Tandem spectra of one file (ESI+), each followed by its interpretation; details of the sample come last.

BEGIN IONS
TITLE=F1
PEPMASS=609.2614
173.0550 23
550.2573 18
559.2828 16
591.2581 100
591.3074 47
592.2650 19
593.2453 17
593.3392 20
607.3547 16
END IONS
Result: Tentative composition C32H42NaO10+. This scan alone may not settle the call. It comes off at 20.6 min.

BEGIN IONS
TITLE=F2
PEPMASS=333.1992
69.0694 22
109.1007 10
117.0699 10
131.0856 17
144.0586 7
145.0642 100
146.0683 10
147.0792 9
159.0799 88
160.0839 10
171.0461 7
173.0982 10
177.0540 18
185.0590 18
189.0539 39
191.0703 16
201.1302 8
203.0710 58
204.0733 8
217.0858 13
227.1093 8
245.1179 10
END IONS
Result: Reads as calcium adduct ion (CaC18H31NO2+). It comes off at 13.3 min.

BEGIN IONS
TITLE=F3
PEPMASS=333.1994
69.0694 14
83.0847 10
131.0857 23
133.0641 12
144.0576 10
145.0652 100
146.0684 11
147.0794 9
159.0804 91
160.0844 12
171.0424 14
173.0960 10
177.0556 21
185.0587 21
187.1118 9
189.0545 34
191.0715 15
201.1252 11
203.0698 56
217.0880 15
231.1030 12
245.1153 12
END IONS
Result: Reads as calcium adduct ion (CaC18H31NO2+). It comes off at 13.3 min.

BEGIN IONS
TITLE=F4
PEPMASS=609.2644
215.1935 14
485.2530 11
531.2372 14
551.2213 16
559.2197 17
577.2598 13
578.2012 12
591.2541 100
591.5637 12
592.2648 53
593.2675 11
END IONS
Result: Tentative composition C32H42NaO10+. This scan alone may not settle the call. It comes off at 20.6 min.
Peak assignments: 591.2541 = C32H40NaO9+

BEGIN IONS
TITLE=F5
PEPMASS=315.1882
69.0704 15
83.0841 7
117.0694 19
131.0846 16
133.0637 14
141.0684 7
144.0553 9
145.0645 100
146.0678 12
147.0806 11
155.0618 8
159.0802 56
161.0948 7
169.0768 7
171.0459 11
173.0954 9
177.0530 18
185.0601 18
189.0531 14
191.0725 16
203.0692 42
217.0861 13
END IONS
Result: Reads as calcium adduct ion (CaC15H31O4+). It comes off at 16.1 min.

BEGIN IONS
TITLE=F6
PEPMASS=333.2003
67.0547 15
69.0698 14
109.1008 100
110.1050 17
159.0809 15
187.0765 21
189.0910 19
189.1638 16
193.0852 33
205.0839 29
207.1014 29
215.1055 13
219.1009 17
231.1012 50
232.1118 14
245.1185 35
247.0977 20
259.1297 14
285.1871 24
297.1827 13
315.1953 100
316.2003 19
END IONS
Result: Reads as calcium adduct ion (CaC15H33O5+). It comes off at 15.7 min.

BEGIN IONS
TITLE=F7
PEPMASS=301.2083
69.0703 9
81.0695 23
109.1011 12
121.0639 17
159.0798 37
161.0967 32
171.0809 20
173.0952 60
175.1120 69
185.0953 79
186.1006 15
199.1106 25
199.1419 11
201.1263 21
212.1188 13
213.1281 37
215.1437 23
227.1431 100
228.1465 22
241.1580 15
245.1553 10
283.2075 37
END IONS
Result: Reads as calcium adduct ion (CaC18H31N+). It comes off at 15.8 min.

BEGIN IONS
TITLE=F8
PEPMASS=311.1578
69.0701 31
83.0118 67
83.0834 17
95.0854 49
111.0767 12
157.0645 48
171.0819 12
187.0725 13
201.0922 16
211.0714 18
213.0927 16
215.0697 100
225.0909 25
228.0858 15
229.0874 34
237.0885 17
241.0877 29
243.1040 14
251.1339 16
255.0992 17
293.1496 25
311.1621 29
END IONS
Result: Reads as calcium adduct ion (CaC15H27O4+). It comes off at 16.6 min.

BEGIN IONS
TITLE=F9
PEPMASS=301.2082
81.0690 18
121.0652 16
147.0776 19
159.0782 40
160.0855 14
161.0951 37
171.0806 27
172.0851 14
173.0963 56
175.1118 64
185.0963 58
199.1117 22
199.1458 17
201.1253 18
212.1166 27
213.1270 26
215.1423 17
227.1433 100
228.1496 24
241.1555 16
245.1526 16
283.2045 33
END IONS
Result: Reads as calcium adduct ion (CaC18H31N+). It comes off at 15.8 min.

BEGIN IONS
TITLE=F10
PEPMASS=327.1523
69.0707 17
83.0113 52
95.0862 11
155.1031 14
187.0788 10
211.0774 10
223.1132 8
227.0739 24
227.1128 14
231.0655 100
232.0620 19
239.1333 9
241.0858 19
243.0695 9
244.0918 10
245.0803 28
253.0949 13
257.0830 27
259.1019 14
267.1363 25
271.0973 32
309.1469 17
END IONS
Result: Likely metal adduct ion. It comes off at 14.4 min.

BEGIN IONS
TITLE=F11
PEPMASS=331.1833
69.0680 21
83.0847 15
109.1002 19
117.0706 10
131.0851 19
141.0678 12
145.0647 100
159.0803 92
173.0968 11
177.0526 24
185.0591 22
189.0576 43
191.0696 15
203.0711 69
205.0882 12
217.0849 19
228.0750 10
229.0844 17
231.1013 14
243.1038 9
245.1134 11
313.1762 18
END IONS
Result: Reads as calcium adduct ion (CaC15H31O5+). It comes off at 13.4 min.

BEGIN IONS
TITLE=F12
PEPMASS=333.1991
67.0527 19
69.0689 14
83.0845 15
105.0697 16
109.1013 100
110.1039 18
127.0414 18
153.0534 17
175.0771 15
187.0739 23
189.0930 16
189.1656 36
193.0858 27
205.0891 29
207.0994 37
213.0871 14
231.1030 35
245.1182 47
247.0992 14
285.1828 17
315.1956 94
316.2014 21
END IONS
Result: Reads as calcium adduct ion (CaC15H33O5+). It comes off at 15.6 min.

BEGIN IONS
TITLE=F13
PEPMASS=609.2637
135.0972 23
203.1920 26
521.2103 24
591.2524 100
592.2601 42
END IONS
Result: Tentative composition C32H42NaO10+. This scan alone may not settle the call. It comes off at 20.6 min.
Peak assignments: 591.2524 = C32H40NaO9+

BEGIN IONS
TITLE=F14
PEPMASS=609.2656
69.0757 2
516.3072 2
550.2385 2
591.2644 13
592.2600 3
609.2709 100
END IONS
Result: Tentative composition C32H42NaO10+. This scan alone may not settle the call. It comes off at 20.6 min.

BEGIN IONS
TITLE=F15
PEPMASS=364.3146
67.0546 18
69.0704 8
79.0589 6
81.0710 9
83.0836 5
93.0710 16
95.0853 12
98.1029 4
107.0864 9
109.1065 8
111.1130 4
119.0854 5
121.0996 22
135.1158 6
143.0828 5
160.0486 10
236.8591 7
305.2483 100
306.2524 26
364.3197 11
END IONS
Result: Tentative composition C23H42NO2+. It comes off at 13.8 min.
Peak assignments: 364.3197 = C23H42NO2+ precursor; 305.2483 = C20H33O2+; 135.1158 = C10H15+; 121.0996 = C9H13+; 119.0854 = C9H11+; 107.0864 = C8H11+; 95.0853 = C7H11+; 93.0710 = C7H9+; 83.0836 = C6H11+; 81.0710 = C6H9+; 69.0704 = C5H9+; 67.0546 = C5H7+

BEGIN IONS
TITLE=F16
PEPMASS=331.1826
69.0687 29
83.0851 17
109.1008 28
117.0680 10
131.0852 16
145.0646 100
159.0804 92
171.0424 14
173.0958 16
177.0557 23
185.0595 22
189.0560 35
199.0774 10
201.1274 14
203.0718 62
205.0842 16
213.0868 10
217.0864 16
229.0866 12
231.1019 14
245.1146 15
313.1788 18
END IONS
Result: Reads as calcium adduct ion (CaC15H31O5+). It comes off at 13.5 min.

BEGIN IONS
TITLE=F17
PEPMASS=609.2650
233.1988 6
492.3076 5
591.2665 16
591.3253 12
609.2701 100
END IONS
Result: Tentative composition C32H42NaO10+. This scan alone may not settle the call. It comes off at 20.6 min.

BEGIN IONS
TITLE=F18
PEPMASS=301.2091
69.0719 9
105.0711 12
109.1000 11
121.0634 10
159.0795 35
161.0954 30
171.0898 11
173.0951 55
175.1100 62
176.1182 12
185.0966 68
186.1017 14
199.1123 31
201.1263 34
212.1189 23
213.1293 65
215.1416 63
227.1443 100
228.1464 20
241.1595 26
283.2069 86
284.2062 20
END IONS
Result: Reads as calcium adduct ion (CaC18H31N+). It comes off at 13.4 min.

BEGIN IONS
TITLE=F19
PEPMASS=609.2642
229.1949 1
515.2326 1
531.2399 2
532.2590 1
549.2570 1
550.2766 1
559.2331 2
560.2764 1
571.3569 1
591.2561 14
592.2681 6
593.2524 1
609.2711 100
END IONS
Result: Tentative composition C32H42NaO10+. This scan alone may not settle the call. It comes off at 20.7 min.
Peak assignments: 609.2711 = C32H42NaO10+ precursor; 591.2561 = C32H40NaO9+; 515.2326 = C28H35O9+

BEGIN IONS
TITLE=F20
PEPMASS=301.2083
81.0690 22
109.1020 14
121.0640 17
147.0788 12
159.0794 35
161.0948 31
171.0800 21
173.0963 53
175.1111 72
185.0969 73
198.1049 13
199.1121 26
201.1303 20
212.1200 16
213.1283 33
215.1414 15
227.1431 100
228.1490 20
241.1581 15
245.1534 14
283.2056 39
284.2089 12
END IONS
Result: Reads as calcium adduct ion (CaC18H31N+). It comes off at 15.9 min.

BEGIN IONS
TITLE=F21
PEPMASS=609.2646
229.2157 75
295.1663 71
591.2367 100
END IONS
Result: Tentative composition C32H42NaO10+. This scan alone may not settle the call. It comes off at 20.1 min.
Peak assignments: 229.2157 = C14H29O2+

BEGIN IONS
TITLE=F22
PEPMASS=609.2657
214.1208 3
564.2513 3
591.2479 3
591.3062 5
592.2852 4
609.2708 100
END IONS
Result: Tentative composition C32H42NaO10+. This scan alone may not settle the call. It comes off at 20.1 min.

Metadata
Organism or sample type: Eremophila virens
Instrument: micrOTOF-Q II
Phylogenetic clade: h14
Material: leaf extract
Setting: eremean
Project: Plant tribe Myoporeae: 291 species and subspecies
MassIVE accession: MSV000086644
